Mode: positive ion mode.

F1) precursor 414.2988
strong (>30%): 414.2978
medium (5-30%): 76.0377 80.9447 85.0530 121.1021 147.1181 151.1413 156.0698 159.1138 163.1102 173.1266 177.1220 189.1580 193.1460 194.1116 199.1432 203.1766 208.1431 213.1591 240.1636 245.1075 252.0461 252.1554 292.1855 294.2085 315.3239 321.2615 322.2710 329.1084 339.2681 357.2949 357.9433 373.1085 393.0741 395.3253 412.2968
Ion formula C26H40NO3+; adduct and structure open. A better scan would help confirm this. Elutes at 3.7 min.

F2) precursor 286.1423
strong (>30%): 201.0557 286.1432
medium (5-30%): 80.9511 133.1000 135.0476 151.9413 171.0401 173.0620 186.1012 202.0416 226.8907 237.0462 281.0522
Ion formula C17H20NO3+; adduct and structure open. Elutes at 3.9 min.

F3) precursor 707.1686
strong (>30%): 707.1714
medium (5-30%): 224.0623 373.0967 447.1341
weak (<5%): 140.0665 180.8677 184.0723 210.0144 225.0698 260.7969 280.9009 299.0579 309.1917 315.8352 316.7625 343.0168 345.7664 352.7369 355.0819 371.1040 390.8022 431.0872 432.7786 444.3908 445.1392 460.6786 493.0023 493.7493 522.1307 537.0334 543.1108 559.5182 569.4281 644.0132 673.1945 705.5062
Formula candidates: C28H35O21+, score 0.26. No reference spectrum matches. Elutes at 6.0 min.

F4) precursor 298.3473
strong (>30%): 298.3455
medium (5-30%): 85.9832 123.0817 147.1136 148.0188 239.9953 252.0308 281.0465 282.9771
Ion formula probably C20H44N+. Elutes at 6.6 min.

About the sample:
Source: Homo sapiens
Instrument: maXis
Study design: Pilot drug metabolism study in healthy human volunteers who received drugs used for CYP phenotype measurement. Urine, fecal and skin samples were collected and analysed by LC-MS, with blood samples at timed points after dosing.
Data set: DrugMetabolism
